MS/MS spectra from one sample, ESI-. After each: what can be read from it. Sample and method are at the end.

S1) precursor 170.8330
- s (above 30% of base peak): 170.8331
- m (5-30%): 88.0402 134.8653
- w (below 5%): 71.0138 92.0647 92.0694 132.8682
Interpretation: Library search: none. No confident formula. Elutes at 876 s. Collision energy 77.

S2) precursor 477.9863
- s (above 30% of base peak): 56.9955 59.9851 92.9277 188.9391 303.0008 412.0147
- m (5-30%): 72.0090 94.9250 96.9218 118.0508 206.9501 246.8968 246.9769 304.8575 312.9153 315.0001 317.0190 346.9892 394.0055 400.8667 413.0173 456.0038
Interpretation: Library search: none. No confident formula. Elutes at 874 s. Collision energy 77.

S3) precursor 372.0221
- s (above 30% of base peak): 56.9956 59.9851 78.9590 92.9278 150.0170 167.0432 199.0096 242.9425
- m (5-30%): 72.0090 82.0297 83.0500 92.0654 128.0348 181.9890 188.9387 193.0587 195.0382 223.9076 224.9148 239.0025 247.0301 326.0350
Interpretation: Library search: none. No confident formula. Elutes at 877 s. Collision energy 77.

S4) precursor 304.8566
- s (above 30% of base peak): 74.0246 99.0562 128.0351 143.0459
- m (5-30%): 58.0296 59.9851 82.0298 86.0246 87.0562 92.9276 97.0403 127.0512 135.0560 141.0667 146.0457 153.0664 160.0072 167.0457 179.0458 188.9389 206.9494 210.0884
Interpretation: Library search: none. No confident formula. Elutes at 873 s. Collision energy 77.

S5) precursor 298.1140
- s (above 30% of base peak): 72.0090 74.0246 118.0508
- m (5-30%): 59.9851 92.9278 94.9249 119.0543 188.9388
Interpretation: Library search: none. Tentative formulas, best first: C10H20NO9-, score 0.83. If C10H20NO9-: main product ions: 118.0508 C4H8NO3-, 74.0246 C2H4NO2-, 72.0090 C2H2NO2-. Mass differences fit C6H12O6 to 118.0508. Elutes at 872 s. Collision energy 77.

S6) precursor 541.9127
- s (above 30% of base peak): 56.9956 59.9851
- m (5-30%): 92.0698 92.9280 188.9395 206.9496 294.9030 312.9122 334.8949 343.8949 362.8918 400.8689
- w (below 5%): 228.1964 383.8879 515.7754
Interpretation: Likely inorganic or metal-containing ion. Elutes at 870 s. Collision energy 77.

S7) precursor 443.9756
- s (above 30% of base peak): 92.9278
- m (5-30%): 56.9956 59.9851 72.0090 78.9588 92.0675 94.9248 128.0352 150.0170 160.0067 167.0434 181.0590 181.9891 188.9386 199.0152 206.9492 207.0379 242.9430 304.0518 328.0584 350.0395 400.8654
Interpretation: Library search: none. No confident formula. Elutes at 878 s. Collision energy 77.

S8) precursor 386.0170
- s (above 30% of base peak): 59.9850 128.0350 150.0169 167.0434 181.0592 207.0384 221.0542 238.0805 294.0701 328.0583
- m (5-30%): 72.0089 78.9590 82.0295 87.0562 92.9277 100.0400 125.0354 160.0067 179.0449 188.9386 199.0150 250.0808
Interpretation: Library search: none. No confident formula. Elutes at 877 s. Collision energy 77.

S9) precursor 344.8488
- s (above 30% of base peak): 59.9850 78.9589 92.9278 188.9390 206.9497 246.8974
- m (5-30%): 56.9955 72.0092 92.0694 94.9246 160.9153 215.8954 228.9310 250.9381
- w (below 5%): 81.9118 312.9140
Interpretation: Likely inorganic or metal-containing ion. Elutes at 877 s. Collision energy 77.

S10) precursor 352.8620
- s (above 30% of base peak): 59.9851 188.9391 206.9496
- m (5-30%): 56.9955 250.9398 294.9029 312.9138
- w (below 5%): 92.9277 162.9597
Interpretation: Likely inorganic or metal-containing ion. Elutes at 877 s. Collision energy 77.

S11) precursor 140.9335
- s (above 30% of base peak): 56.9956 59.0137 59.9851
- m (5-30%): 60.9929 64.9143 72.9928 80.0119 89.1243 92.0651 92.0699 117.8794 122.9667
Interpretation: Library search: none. No confident formula. Elutes at 876 s. Collision energy 77.

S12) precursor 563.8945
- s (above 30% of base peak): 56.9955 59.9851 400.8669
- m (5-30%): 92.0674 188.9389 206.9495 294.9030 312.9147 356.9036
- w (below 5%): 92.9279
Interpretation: Likely inorganic or metal-containing ion. Elutes at 870 s. Collision energy 77.

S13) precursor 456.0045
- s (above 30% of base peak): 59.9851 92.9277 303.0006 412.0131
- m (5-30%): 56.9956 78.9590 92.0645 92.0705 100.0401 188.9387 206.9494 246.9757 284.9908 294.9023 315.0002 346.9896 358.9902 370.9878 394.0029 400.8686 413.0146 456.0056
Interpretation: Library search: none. No confident formula. Elutes at 874 s. Collision energy 77.

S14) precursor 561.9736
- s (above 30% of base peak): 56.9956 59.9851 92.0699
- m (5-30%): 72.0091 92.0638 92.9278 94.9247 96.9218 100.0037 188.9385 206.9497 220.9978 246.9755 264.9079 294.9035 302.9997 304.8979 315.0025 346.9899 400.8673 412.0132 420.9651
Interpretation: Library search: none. No confident formula. Elutes at 875 s. Collision energy 77.

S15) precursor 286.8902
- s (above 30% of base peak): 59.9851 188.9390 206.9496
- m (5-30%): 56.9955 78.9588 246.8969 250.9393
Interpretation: Likely inorganic or metal-containing ion. Elutes at 876 s. Collision energy 77.

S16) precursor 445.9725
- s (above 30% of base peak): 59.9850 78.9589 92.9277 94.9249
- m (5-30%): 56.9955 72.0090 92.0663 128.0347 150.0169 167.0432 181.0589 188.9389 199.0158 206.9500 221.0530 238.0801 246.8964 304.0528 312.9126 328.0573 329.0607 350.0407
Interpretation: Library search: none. No confident formula. Elutes at 878 s. Collision energy 77.

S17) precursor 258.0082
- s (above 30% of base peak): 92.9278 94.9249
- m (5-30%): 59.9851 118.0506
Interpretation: Likely inorganic or metal-containing ion. Elutes at 872 s. Collision energy 77.

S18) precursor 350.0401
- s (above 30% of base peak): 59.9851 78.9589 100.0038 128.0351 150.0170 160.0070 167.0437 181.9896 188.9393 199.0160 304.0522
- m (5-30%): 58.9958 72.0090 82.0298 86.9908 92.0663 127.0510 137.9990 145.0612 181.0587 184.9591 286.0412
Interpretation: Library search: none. No confident formula. Elutes at 873 s. Collision energy 77.

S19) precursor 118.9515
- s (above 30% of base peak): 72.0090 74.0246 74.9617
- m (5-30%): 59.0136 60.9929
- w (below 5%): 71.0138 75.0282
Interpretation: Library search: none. No confident formula. Mass differences fit CO2 to 74.9617. Elutes at 871 s. Collision energy 77.

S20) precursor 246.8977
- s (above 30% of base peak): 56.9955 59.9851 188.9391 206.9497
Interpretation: Likely inorganic or metal-containing ion. Elutes at 876 s. Collision energy 77.

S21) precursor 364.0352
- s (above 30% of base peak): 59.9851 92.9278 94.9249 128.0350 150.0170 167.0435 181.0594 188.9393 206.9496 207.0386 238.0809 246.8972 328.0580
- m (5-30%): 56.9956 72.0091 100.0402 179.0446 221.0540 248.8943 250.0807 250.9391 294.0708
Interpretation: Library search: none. No confident formula. Mass differences fit HCl to 328.0580. Elutes at 877 s. Collision energy 77.

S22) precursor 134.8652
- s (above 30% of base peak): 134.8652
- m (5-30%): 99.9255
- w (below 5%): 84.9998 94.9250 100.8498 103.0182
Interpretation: Likely inorganic or metal-containing ion. Elutes at 871 s. Collision energy 77.

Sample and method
Acquired on: Thermo Q Exactive Orbitrap
Study design: Ovarian cancer cell lines OVCAR-5 and CaOV3 and their carboplatin-resistant derivatives were compared by untargeted metabolomics to find features of chemoresistance. Media-only controls, extraction blanks and pooled QCs were also run.
Sample: method: MS/MS negative mode; run type: pooled QC; chromatography: HILIC; SeQuant ZIC-pHILIC (150 x 4.2 mm, 5 um); material: Cultured cells
Project: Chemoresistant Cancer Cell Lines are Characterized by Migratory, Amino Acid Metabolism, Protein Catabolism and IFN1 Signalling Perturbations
